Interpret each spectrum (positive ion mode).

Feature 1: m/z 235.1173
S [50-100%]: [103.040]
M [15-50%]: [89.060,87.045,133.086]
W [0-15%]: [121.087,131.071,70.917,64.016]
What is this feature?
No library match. No formula scored well. Low-mass fragments fit 121.087 C5H13O3+, 103.040 C4H7O3+, 89.060 C4H9O2+, 87.045 C4H7O2+. RT 5.0 min.

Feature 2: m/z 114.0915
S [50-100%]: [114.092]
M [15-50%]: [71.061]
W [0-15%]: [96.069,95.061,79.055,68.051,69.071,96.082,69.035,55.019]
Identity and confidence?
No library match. No formula scored well. Low-mass fragments fit 96.082 C6H10N+, 71.061 C3H7N2+, 69.071 C5H9+, 69.035 C4H5O+, 68.051 C4H6N+, 55.019 C3H3O+. RT 5.1 min.

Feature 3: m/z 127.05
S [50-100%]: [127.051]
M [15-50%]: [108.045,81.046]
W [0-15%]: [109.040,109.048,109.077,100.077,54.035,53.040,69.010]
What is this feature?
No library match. No formula scored well. Low-mass fragments fit 109.040 C5H5N2O+, 81.046 C4H5N2+, 54.035 C3H4N+, 53.040 C4H5+. RT 5.1 min.

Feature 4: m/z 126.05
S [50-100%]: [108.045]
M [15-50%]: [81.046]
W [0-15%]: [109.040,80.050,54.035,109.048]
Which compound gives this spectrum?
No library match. No formula scored well. RT 5.1 min.

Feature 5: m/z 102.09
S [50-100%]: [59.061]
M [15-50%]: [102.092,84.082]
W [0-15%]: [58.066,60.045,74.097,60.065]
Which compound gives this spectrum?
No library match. No formula scored well. Low-mass fragments fit 59.061 C2H7N2+, 58.066 C3H8N+. RT 5.2 min.

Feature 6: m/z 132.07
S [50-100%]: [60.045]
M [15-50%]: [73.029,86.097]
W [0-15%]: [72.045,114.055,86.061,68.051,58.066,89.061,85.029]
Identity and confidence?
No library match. No formula scored well. RT 5.2 min.

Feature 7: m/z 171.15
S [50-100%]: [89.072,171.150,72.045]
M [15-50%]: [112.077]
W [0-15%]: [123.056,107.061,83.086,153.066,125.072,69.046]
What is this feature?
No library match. No formula scored well. Low-mass fragments fit 89.072 C3H9N2O+, 83.086 C6H11+, 72.045 C3H6NO+. RT 5.2 min.

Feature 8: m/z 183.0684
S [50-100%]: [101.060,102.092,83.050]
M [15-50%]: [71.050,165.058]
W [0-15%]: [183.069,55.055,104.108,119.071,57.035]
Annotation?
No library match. No formula scored well. Low-mass fragments fit 119.071 C5H11O3+, 104.108 C5H14NO+, 55.055 C4H7+. RT 5.3 min.

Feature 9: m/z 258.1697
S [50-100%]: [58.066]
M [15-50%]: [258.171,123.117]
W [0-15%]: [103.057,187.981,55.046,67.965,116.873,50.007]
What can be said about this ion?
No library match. No formula scored well. Low-mass fragments fit 123.117 C9H15+, 58.066 C3H8N+. RT 5.3 min.

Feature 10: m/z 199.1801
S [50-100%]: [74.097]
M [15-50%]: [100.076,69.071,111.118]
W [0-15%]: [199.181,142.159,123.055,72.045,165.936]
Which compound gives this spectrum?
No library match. No formula scored well. Low-mass fragments fit 111.118 C8H15+, 74.097 C4H12N+, 69.071 C5H9+. RT 5.3 min.

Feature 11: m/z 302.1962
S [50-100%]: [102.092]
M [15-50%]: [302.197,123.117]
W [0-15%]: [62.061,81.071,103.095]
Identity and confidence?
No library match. No formula scored well. Low-mass fragments fit 123.117 C9H15+, 62.061 C2H8NO+. RT 5.3 min.

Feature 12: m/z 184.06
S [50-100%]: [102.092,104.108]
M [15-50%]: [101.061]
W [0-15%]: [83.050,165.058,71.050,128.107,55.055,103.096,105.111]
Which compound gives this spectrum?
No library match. No formula scored well. Low-mass fragments fit 71.050 C4H7O+. RT 5.3 min.

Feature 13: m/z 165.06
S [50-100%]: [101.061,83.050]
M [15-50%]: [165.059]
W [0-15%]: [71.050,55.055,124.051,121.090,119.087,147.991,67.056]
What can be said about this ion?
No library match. No formula scored well. Low-mass fragments fit 119.087 C9H11+, 71.050 C4H7O+, 55.055 C4H7+. RT 5.3 min.

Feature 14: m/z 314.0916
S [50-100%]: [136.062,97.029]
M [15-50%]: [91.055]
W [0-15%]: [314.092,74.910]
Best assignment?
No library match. No formula scored well. Low-mass fragments fit 91.055 C7H7+. RT 5.4 min.

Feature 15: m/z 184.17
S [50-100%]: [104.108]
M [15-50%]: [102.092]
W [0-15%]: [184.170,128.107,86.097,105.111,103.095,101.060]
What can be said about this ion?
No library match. No formula scored well. Low-mass fragments fit 104.108 C5H14NO+. RT 5.4 min.

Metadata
Sample origin: Nocardioides_sp
Instrument: Q Exactive
Preparation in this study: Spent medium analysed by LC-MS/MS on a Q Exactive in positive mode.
Method: Q Exactive, positive mode, LC-MS/MS
Strain: URHA0020
Treatment: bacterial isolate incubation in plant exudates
Material: spent medium
Title: Avena isolates exudates uptake
Tags: Avena, isolates, exudates, uptake
Accession: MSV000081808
